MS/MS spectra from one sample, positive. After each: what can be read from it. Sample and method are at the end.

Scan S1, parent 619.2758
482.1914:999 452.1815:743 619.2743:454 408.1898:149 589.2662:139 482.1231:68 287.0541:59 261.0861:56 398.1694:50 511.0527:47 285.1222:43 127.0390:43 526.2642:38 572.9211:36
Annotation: Likely formula C33H38N4O8 ([M+H]+, ion C33H39N4O8+). (p = 0.74). Retention 309 s.
Assigned peaks: 127.0390 C6H7O3+; 261.0861 C13H13N2O4+; 285.1222 C16H17N2O3+; 408.1898 C20H28N2O7+•; 452.1815 C24H26N3O6+ loss of C9H13NO2; 482.1914 C25H28N3O7+ loss of C8H11NO; 589.2662 C32H37N4O7+ loss of CH2O; 619.2743 precursor

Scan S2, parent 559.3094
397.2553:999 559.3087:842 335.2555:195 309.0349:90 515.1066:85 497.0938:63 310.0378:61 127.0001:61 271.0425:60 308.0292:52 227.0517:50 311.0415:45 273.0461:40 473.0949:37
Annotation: Best ion formula, uncertain: C26H48NaO11+. (p = 0.71). Retention 310 s.
Assigned peaks: 127.0001 C3H4NaO4+; 227.0517 C8H12NaO6+; 271.0425 C9H12NaO8+; 273.0461 C7H13O11+; 335.2555 C19H36NaO3+; 397.2553 C20H38NaO6+ loss of C6H10O5; 559.3087 precursor
Chance of each structure for C26H48O11 [M+Na]+: glas#24, CC(CCCCCCCCCCCC(=O)OC1OC(CO)C(O)C(O)C1O)OC1OC(C)C(O)CC1O 0.11; COC1CC(CC(CO)C(CO)CC2CCC(OC3OC(CO)C(O)C(O)C3O)C(OC)C2)CCC1O 0.03; not listed 0.86

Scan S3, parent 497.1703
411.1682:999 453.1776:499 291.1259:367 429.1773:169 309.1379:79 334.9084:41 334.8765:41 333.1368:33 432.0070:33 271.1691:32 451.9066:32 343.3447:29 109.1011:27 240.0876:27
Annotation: Probably not a sample metabolite as such: nickel adduct ion, NiC18H37N3O7S+. (p = 0.57). Retention 314 s.

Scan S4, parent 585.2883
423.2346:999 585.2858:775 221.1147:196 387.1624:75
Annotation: Likely formula C27H46O12 ([M+Na]+, ion C27H46NaO12+). This scan alone may not settle the call. (p = 0.87). Retention 318 s.
Assigned peaks: 221.1147 C11H18NaO3+; 387.1624 C16H28NaO9+ loss of C11H18O3; 423.2346 C21H36NaO7+ loss of C6H10O5; 585.2858 precursor

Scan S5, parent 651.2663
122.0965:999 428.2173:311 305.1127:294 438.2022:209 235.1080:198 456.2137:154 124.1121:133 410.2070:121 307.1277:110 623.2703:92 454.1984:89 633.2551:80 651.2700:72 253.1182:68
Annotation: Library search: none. Formula candidates: C33H39N4O10+ 0.23. Low-mass fragments fit 124.1121 C8H14N+, 122.0965 C8H12N+. Retention 323 s.

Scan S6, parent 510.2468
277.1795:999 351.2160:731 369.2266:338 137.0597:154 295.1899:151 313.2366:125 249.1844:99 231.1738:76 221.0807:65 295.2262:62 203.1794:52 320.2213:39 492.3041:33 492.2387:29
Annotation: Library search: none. Formula candidates: C29H36NO7+ 0.54; C27H37NNaO7+ 0.19. If right, neutral C29H35NO7, [M+H]+. If C29H36NO7+: fragments: 351.2160 C20H31O5+, 295.1899 C17H27O4+, 277.1795 C17H25O3+, 249.1844 C16H25O2+, 231.1738 C16H23O+, 221.0807 C12H13O4+, 203.1794 C15H23+, 137.0597 C8H9O2+. Retention 327 s.

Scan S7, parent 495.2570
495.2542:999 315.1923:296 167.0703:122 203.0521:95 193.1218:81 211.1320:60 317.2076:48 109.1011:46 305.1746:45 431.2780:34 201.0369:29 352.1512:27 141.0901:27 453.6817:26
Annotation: Best ion formula, uncertain: C24H40NaO9+. This scan alone may not settle the call. (p = 0.77). Retention 330 s.
Assigned peaks: 109.1011 C8H13+; 167.0703 C9H11O3+; 193.1218 C12H17O2+; 201.0369 C6H10NaO6+; 203.0521 C6H12NaO6+; 211.1320 C12H19O3+; 305.1746 C18H25O4+ loss of C6H15NaO5; 315.1923 C18H28NaO3+ loss of C6H12O6; 317.2076 C18H30NaO3+ loss of C6H10O6; 495.2542 precursor

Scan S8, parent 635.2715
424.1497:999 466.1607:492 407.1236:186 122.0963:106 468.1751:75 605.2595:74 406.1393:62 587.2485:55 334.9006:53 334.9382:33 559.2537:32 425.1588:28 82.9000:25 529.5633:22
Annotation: Best ion formula, uncertain: C33H39N4O9+. This scan alone may not settle the call. (p = 0.74). Retention 330 s.
Assigned peaks: 122.0963 C8H12N+; 406.1393 C22H20N3O5+; 407.1236 C22H19N2O6+; 424.1497 C22H22N3O6+; 466.1607 C24H24N3O7+ loss of C9H15NO2; 468.1751 C24H26N3O7+ loss of C9H13NO2; 587.2485 C32H35N4O7+ loss of CH4O2; 605.2595 C32H37N4O8+ loss of CH2O

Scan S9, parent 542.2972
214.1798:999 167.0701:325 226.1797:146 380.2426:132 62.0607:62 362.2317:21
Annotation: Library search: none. Formula candidates: C27H44NO10+ 0.58. If C27H44NO10+: peaks explained: 380.2426 C21H34NO5+, 226.1797 C13H24NO2+, 214.1798 C12H24NO2+, 167.0701 C9H11O3+. Retention 331 s.

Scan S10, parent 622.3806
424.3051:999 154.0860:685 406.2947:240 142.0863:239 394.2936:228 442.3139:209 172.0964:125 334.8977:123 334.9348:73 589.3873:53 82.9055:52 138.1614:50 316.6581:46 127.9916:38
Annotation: Best ion formula, uncertain: C30H56NO12+. This scan alone may not settle the call. (p = 0.71). Retention 335 s.
Assigned peaks: 142.0863 C7H12NO2+; 154.0860 C8H12NO2+; 172.0964 C8H14NO3+; 394.2936 C23H40NO4+; 424.3051 C24H42NO5+ loss of C6H14O7

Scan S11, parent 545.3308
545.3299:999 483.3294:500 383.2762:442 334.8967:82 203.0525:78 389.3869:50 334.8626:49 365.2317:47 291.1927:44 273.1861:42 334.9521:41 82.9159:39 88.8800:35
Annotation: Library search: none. Formula candidates: C26H50NaO10+ 0.22. Retention 337 s.

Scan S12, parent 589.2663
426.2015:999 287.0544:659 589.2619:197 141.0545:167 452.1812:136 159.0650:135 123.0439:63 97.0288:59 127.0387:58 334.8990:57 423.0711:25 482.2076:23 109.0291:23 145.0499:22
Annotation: Best ion formula, uncertain: C32H37N4O7+. This scan alone may not settle the call. (p = 0.71). Retention 338 s.
Assigned peaks: 97.0288 C5H5O2+; 123.0439 C7H7O2+; 127.0387 C6H7O3+; 141.0545 C7H9O3+; 159.0650 C7H11O4+; 287.0544 C15H11O6+; 426.2015 C23H28N3O5+ loss of C9H9NO2; 452.1812 C24H26N3O6+ loss of C8H11NO; 589.2619 precursor
Chance of each structure for C32H36N4O7 [M+H]+: CCOC(=O)C1=C(C)NC(C)=C(C(=O)OCCN2CCN(C(=O)C=Cc3ccccc3)CC2)C1c1cccc([N+](=O)[O-])c1 0.08; CCOC(=O)C1=C(C)NC(C)=C(C(=O)OCCCCCCOc2cc(-c3ccccc3)[nH]n2)C1c1ccccc1[N+](=O)[O-] 0.05; CCOC(=O)C1=C(C)NC(C)=C(C(=O)OCCCCCCOc2cc(-c3ccccc3)[nH]n2)C1c1cccc([N+](=O)[O-])c1 0.04; not listed 0.83

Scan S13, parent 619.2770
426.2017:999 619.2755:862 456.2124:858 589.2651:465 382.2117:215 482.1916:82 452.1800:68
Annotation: Likely formula C33H38N4O8 ([M+H]+, ion C33H39N4O8+). This scan alone may not settle the call. (p = 0.71). Retention 338 s.
Assigned peaks: 382.2117 C22H28N3O3+; 426.2017 C23H28N3O5+ loss of C10H11NO3; 452.1800 C24H26N3O6+ loss of C9H13NO2; 456.2124 C24H30N3O6+ loss of C9H9NO2; 482.1916 C25H28N3O7+ loss of C8H11NO; 589.2651 C32H37N4O7+ loss of CH2O; 619.2755 precursor

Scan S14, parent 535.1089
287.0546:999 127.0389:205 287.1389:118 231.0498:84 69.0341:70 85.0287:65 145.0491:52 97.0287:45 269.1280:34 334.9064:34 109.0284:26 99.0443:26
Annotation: [M+H]+ of C24H22O14; a weak lead is UNII-Y21Y84KXUM, O=C(O)CC(=O)OCC1OC(Oc2c(-c3ccc(O)cc3)oc3cc(O)cc(O)c3c2=O)C(O)C(O)C1O or something close to it. (p = 0.51). Retention 340 s.
Assigned peaks: 69.0341 C4H5O+; 85.0287 C4H5O2+; 97.0287 C5H5O2+; 127.0389 C6H7O3+; 145.0491 C6H9O4+; 231.0498 C9H11O7+; 287.0546 C15H11O6+
Chance of each structure for C24H22O14 [M+H]+: UNII-Y21Y84KXUM, O=C(O)CC(=O)OCC1OC(Oc2c(-c3ccc(O)cc3)oc3cc(O)cc(O)c3c2=O)C(O)C(O)C1O 0.21; not listed 0.79

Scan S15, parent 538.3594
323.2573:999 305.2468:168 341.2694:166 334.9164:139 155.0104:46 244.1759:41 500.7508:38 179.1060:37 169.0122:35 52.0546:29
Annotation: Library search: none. No formula scored well. Retention 342 s.

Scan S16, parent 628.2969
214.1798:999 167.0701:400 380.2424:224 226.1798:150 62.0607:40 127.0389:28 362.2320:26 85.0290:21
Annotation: Best ion formula, uncertain: C30H46NO13+. (p = 0.78). Retention 344 s.
Assigned peaks: 167.0701 C9H11O3+; 214.1798 C12H24NO2+; 226.1798 C13H24NO2+; 380.2424 C21H34NO5+

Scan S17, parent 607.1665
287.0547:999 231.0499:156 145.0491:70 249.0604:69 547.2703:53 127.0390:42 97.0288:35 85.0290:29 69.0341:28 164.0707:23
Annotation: [M+H]+ of C28H30O15; a weak lead is CC(=O)OC1C(CO)OC(Oc2c(-c3ccc(O)cc3)oc3cc(OC4OC(C)C(O)C(O)C4O)cc(O)c3c2=O)C1O or something close to it. Likely class: Flavonoids. (p = 0.52). Retention 345 s.
Assigned peaks: 127.0390 C6H7O3+; 145.0491 C6H9O4+; 231.0499 C9H11O7+; 249.0604 C9H13O8+; 287.0547 C15H11O6+

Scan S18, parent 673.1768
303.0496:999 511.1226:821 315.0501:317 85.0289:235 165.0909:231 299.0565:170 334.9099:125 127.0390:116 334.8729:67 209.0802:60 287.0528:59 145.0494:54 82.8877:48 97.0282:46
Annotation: Likely formula C32H32O16 ([M+H]+, ion C32H33O16+). (p = 0.85). Retention 352 s.
Assigned peaks: 85.0289 C4H5O2+; 97.0282 C5H5O2+; 127.0390 C6H7O3+; 145.0494 C6H9O4+; 165.0909 C10H13O2+; 209.0802 C11H13O4+; 299.0565 C16H11O6+; 303.0496 C15H11O7+; 315.0501 C16H11O7+; 511.1226 C26H23O11+ loss of C6H10O5

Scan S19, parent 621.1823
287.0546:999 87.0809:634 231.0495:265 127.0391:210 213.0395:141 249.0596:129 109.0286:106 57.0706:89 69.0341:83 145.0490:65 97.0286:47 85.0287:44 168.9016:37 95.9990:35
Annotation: Best ion formula, uncertain: C29H33O15+. (p = 0.66). Retention 352 s.
Assigned peaks: 57.0706 C4H9+; 69.0341 C4H5O+; 85.0287 C4H5O2+; 87.0809 C5H11O+; 97.0286 C5H5O2+; 109.0286 C6H5O2+; 127.0391 C6H7O3+; 145.0490 C6H9O4+; 213.0395 C9H9O6+; 231.0495 C9H11O7+; 249.0596 C9H13O8+; 287.0546 C15H11O6+

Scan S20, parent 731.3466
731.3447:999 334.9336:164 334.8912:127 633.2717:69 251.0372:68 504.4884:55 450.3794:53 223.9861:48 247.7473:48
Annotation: Best ion formula, uncertain: C35H55O16+. Another ion of the same compound would help confirm this. Retention 354 s.

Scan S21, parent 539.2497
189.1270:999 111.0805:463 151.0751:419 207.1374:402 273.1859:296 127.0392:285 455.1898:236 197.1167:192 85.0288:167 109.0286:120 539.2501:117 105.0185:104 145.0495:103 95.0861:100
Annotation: Best ion formula, uncertain: C27H39O11+. Another ion of the same compound would help confirm this. (p = 0.50). Retention 355 s.
Assigned peaks: 85.0288 C4H5O2+; 95.0861 C7H11+; 105.0185 C3H5O4+; 109.0286 C6H5O2+; 111.0805 C7H11O+; 127.0392 C6H7O3+; 145.0495 C6H9O4+; 151.0751 C9H11O2+; 189.1270 C13H17O+; 197.1167 C11H17O3+; 207.1374 C13H19O2+; 273.1859 C18H25O2+; 455.1898 C22H31O10+ loss of C5H8O; 539.2501 precursor

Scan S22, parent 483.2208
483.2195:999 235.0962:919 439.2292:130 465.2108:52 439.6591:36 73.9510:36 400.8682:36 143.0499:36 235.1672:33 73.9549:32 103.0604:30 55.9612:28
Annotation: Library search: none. Formula candidates: C22H36NaO10+ 0.73. If right, neutral C22H36O10, [M+Na]+. If C22H36NaO10+: fragments: 465.2108 C22H34NaO9+, 439.2292 C21H36NaO8+, 235.0962 C13H15O4+. Retention 355 s.

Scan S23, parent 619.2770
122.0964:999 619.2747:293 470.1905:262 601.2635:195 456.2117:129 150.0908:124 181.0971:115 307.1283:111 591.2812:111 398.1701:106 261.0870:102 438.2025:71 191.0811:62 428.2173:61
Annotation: Likely formula C33H38N4O8 ([M+H]+, ion C33H39N4O8+). (p = 0.76). Retention 366 s.
Assigned peaks: 122.0964 C8H12N+; 150.0908 C9H12NO+; 181.0971 C9H13N2O2+; 191.0811 C10H11N2O2+; 261.0870 C13H13N2O4+; 307.1283 C15H19N2O5+; 398.1701 C21H24N3O5+; 428.2173 C23H30N3O5+ loss of C10H9NO3; 438.2025 C24H28N3O5+ loss of C9H11NO3; 456.2117 C24H30N3O6+ loss of C9H9NO2; 470.1905 C24H28N3O7+ loss of C9H11NO; 591.2812 C32H39N4O7+ loss of CO; 601.2635 C33H37N4O7+ loss of H2O; 619.2747 precursor

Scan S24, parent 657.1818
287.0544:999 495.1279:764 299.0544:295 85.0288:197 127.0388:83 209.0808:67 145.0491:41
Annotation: Likely formula C32H32O15 ([M+H]+, ion C32H33O15+). (p = 0.76). Retention 370 s.
Assigned peaks: 85.0288 C4H5O2+; 127.0388 C6H7O3+; 145.0491 C6H9O4+; 209.0808 C11H13O4+; 287.0544 C15H11O6+; 299.0544 C16H11O6+; 495.1279 C26H23O10+ loss of C6H10O5

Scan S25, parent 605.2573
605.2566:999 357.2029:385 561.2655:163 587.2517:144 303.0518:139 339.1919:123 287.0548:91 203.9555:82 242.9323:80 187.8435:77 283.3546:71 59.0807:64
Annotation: Best ion formula, uncertain: C29H42NaO12+. (p = 0.86). Retention 374 s.
Assigned peaks: 287.0548 C15H11O6+; 339.1919 C20H28NaO3+; 357.2029 C20H30NaO4+; 561.2655 C28H42NaO10+ loss of CO2; 605.2566 precursor

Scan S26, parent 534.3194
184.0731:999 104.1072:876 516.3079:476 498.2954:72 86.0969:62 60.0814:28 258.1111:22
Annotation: Likely the lipid PC 18:2 (C26H48NO8P, [M+H]+). (p = 0.88). Retention 392 s.
Assigned peaks: 86.0969 C5H12N+; 104.1072 C5H14NO+; 184.0731 C5H15NO4P+; 516.3079 C26H47NO7P+ loss of H2O

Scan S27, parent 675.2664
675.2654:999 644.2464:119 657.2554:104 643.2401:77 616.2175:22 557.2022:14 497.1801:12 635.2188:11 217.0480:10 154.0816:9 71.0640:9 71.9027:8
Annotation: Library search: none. Formula candidates: C32H40FN4O11+ 0.74; C35H39N4O10+ 0.16; C29H48NaO14S+ 0.09. If right, neutral C32H39FN4O11, [M+H]+. If C32H40FN4O11+: main product ions: 657.2554 C32H38FN4O10+, 643.2401 C31H36FN4O10+, 616.2175 C31H35FNO11+, 154.0816 C3H12N3O4+. Losses from the precursor: H2O to 657.2554, CH4O to 643.2401. Retention 408 s.

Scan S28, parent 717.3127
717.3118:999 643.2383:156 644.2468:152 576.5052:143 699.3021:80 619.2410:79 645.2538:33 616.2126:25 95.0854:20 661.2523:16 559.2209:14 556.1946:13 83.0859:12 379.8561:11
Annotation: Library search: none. No formula scored well. Losses from the precursor: H2O to 699.3021, C4H8 to 661.2523. Low-mass fragments fit 95.0854 C7H11+, 83.0859 C6H11+. Retention 437 s.

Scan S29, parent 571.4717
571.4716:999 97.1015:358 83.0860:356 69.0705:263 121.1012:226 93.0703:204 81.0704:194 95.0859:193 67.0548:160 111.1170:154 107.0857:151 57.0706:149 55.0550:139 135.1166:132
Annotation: Best ion formula, uncertain: C37H63O4+. Retention 441 s.
Assigned peaks: 55.0550 C4H7+; 57.0706 C4H9+; 67.0548 C5H7+; 69.0705 C5H9+; 81.0704 C6H9+; 83.0860 C6H11+; 93.0703 C7H9+; 95.0859 C7H11+; 97.1015 C7H13+; 107.0857 C8H11+; 111.1170 C8H15+; 121.1012 C9H13+; 135.1166 C10H15+; 571.4716 precursor

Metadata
Source: Dryopteris
Mass spectrometer: Orbitrap Fusion
Study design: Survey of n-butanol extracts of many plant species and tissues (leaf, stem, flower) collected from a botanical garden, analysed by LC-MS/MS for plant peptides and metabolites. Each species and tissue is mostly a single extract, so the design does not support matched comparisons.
Setting: botanical garden, adult live plants
Material: leaf
Data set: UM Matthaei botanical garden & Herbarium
